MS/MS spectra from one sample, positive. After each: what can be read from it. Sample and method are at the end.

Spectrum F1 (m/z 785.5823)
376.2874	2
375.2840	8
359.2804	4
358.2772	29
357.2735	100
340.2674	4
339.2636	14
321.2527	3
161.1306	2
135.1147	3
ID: Tentative composition C48H79O8+. The selected precursor is its M+2 isotope peak. It comes off at 6.1 min.

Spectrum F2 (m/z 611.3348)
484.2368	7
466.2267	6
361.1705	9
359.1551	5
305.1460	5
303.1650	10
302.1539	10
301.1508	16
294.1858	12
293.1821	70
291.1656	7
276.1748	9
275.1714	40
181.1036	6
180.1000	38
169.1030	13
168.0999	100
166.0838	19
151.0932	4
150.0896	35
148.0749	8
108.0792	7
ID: Tentative composition C33H45N4O7+. The selected precursor is its M+2 isotope peak. It comes off at 5.3 min.

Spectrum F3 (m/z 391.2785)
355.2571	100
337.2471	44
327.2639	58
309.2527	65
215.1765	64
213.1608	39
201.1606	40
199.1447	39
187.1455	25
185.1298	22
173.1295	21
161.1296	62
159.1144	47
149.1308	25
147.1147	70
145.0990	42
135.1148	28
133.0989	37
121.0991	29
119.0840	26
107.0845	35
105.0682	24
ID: Neutral losses: 2 H2O to 355.2571, 3 H2O to 337.2471, CH2O2 + H2O to 327.2639. It comes off at 6.0 min.

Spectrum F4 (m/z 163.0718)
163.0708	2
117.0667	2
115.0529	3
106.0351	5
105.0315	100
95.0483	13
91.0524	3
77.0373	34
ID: Unknown. It comes off at 5.1 min.

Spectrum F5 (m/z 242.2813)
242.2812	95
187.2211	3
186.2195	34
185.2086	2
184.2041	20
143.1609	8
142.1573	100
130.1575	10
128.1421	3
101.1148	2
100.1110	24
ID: Neutral losses: C4H8 to 186.2195. Fragments with one fitting formula: 142.1573 C9H20N+, 130.1575 C8H20N+, 100.1110 C6H14N+. It comes off at 5.3 min.

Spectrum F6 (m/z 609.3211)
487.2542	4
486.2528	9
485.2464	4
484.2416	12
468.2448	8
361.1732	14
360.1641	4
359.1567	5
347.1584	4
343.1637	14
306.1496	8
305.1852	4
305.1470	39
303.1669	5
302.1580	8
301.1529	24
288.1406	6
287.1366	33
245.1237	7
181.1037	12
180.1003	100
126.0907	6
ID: Tentative composition C33H45N4O7+. It comes off at 5.4 min.
Chance of each structure for C33H44N4O7 [M+H]+: CCC1=C(C)C(Cc2[nH]c(Cc3[nH]c(CC4NC(=O)C(C)=C4CCO)c(C)c3CCC(=O)O)c(CCC(=O)O)c2C)NC1=O: 0.13; none of these: 0.87
Peak formulas, by exact mass: m/z 484.2416 C26H34N3O6+ loss of C7H11NO; m/z 468.2448 C26H34N3O5+ loss of C7H11NO2; m/z 303.1669 C12H23N4O5+; m/z 245.1237 C9H17N4O4+; m/z 126.0907 C7H12NO+

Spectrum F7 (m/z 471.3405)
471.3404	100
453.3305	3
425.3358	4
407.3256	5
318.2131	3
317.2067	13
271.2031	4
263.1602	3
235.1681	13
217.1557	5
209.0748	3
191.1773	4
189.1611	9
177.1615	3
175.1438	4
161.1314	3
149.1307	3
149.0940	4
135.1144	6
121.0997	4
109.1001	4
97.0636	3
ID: Neutral losses: H2O to 453.3305, CH2O2 to 425.3358, CH2O2 + H2O to 407.3256. Candidate ion formulas, none certain: C25H47N2O6+ (score 0.47, explains 95%). It comes off at 7.3 min.

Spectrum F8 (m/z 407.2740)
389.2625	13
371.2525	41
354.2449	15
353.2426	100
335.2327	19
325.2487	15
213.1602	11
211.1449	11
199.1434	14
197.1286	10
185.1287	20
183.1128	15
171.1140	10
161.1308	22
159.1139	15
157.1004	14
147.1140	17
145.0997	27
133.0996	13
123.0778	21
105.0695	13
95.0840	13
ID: Neutral losses: H2O to 389.2625, 2 H2O to 371.2525, 3 H2O to 353.2426. Candidate ion formulas, none certain: C19H39N2O7+ (score 0.36, explains 100%). It comes off at 5.3 min.

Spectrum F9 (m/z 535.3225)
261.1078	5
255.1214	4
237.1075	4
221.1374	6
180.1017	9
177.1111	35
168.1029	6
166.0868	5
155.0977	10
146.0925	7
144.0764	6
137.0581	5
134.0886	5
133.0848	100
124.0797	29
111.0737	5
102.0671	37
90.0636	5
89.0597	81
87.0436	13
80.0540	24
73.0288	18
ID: Fragments with one fitting formula: 89.0597 C4H9O2+, 87.0436 C4H7O2+, 73.0288 C3H5O2+. It comes off at 4.9 min.

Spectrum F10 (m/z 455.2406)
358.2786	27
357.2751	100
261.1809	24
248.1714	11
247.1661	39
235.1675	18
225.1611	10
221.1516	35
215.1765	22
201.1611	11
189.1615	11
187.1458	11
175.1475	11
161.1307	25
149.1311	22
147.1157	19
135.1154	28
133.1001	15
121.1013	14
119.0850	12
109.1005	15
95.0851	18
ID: [M+H-H2O]+ of C24H40O7S; probably CC(CCC(=O)O)C1CCC2C3CCC4CC(OS(=O)(=O)O)CCC4(C)C3CC(O)C12C or a near isomer. It comes off at 5.4 min.
Chance of each structure for C24H40O7S [M+H-H2O]+: CC(CCC(=O)O)C1CCC2C3CCC4CC(OS(=O)(=O)O)CCC4(C)C3CC(O)C12C: 0.18; deoxycholic acid sulfate, CC(CCC(=O)OS(=O)(=O)O)C1CCC2C3C(O)CC4CCCCC4(C)C3CC(O)C12C: 0.03; none of these: 0.79
Peak formulas, by exact mass: m/z 357.2751 C24H37O2+ loss of H2O4S; m/z 235.1675 C15H23O2+; m/z 221.1516 C14H21O2+; m/z 175.1475 C13H19+; m/z 149.1311 C11H17+; m/z 147.1157 C11H15+; m/z 135.1154 C10H15+; m/z 133.1001 C10H13+; m/z 121.1013 C9H13+; m/z 119.0850 C9H11+; m/z 109.1005 C8H13+; m/z 95.0851 C7H11+

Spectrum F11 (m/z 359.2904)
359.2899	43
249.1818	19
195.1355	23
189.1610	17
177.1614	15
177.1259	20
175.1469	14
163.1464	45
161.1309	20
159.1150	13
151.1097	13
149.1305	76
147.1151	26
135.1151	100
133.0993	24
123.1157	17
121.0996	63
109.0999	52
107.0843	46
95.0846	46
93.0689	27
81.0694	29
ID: Tentative composition C24H39O2+. Another ion of the same compound would help confirm this. It comes off at 7.4 min.
Peak formulas, by exact mass: m/z 177.1259 C12H17O+ loss of C12H22O; m/z 175.1469 C13H19+ loss of C11H20O2; m/z 163.1464 C12H19+ loss of C12H20O2; m/z 161.1309 C12H17+ loss of C12H22O2; m/z 147.1151 C11H15+; m/z 123.1157 C9H15+; m/z 121.0996 C9H13+; m/z 109.0999 C8H13+; m/z 107.0843 C8H11+; m/z 95.0846 C7H11+; m/z 93.0689 C7H9+; m/z 81.0694 C6H9+

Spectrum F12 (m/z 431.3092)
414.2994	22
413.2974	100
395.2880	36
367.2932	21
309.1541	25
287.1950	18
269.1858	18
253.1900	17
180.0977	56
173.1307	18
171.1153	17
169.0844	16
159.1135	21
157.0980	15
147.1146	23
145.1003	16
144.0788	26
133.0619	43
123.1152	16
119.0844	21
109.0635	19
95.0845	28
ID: Neutral losses: H2O to 413.2974, 2 H2O to 395.2880, CH2O2 + H2O to 367.2932. Candidate ion formulas, none certain: C22H43N2O6+ (score 0.41, explains 86%). It comes off at 6.0 min.

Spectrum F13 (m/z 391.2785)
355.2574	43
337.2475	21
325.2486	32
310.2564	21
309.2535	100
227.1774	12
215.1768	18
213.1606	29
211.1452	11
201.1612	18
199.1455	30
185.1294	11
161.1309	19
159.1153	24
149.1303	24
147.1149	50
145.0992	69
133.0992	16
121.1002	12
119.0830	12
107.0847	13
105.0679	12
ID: Neutral losses: 2 H2O to 355.2574, 3 H2O to 337.2475. It comes off at 6.2 min.

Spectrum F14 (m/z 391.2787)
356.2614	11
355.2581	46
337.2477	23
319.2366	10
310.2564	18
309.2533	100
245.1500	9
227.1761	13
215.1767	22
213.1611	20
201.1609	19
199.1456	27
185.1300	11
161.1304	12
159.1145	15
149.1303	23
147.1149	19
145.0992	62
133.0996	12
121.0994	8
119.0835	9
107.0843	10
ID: Neutral losses: 2 H2O to 355.2581, 3 H2O to 337.2477. It comes off at 6.2 min.

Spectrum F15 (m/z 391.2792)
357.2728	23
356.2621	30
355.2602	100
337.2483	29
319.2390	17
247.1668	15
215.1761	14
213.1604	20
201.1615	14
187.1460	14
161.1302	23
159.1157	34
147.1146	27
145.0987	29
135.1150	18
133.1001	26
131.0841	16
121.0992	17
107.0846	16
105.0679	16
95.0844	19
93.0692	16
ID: Neutral losses: 2 H2O to 355.2602, 3 H2O to 337.2483. It comes off at 5.6 min.

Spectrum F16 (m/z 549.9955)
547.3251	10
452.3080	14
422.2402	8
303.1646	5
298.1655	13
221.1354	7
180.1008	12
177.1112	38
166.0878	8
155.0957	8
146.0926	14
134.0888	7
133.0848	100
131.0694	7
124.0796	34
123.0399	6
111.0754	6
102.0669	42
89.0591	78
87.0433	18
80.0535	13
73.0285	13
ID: Fragments with one fitting formula: 89.0591 C4H9O2+, 87.0433 C4H7O2+, 73.0285 C3H5O2+. It comes off at 4.9 min.

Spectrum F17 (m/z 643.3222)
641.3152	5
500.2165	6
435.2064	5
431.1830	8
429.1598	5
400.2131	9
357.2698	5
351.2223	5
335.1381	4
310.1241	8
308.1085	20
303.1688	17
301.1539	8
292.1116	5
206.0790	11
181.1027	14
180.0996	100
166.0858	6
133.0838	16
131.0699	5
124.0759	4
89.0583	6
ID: Tentative composition C28H47N6O11+. The call may need more than this one scan. It comes off at 5.3 min.
Peak formulas, by exact mass: m/z 500.2165 C23H34NO11+ loss of C5H13N5; m/z 400.2131 C23H30NO5+; m/z 351.2223 C14H31N4O6+; m/z 166.0858 C9H12NO2+; m/z 131.0699 C6H11O3+; m/z 124.0759 C7H10NO+

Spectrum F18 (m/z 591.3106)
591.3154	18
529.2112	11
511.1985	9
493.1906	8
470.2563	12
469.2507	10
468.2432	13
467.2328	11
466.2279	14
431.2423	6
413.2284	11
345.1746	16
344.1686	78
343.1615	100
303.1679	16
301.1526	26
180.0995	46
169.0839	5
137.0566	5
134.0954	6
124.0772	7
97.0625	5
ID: Tentative composition C31H47N2O7S+. The call may need more than this one scan. It comes off at 5.4 min.
Peak formulas, by exact mass: m/z 591.3154 C31H47N2O7S+ precursor; m/z 468.2432 C24H38NO6S+ loss of C7H9NO; m/z 466.2279 C24H36NO6S+ loss of C7H11NO; m/z 301.1526 C17H21N2O3+; m/z 137.0566 C3H9N2O4+; m/z 134.0954 C9H12N+; m/z 124.0772 C7H10NO+

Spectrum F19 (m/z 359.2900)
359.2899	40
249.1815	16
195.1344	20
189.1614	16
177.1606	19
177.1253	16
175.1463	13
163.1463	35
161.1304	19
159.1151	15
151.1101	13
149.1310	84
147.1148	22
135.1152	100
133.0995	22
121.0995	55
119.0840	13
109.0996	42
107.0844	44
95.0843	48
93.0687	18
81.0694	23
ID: Candidate ion formulas, none certain: C19H39N2O4+ (score 0.28, explains 82%). It comes off at 7.3 min.

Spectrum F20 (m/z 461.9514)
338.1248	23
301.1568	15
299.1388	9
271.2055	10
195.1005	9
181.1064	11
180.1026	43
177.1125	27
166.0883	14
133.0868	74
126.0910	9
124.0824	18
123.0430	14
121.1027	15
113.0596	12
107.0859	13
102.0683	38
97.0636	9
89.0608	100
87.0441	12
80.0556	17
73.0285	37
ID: Fragments with one fitting formula: 121.1027 C9H13+, 107.0859 C8H11+, 89.0608 C4H9O2+, 87.0441 C4H7O2+, 73.0285 C3H5O2+. It comes off at 4.8 min.

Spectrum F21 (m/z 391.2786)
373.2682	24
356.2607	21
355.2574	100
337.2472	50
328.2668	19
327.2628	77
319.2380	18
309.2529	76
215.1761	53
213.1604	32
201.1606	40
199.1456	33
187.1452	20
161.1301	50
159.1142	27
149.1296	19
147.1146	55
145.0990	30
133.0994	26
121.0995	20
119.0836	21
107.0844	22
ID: Neutral losses: H2O to 373.2682, 2 H2O to 355.2574, 3 H2O to 337.2472, CH2O2 + H2O to 327.2628. Candidate ion formulas, none certain: C19H39N2O6+ (score 0.33, explains 74%). It comes off at 5.9 min.

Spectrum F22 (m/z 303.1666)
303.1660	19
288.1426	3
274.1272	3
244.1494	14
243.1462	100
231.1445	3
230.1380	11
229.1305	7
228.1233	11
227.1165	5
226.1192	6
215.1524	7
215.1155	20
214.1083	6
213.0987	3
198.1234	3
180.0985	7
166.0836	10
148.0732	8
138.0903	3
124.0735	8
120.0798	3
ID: Neutral losses: C2H4O2 to 243.1462. Candidate ion formulas, none certain: C12H23N4O5+ (score 0.47, explains 94%). It comes off at 5.3 min.

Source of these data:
Organism or sample type: Homo sapiens
Acquired on: maXis
Run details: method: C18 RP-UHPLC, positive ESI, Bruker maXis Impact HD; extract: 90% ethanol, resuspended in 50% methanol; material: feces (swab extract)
Dataset: feeding study
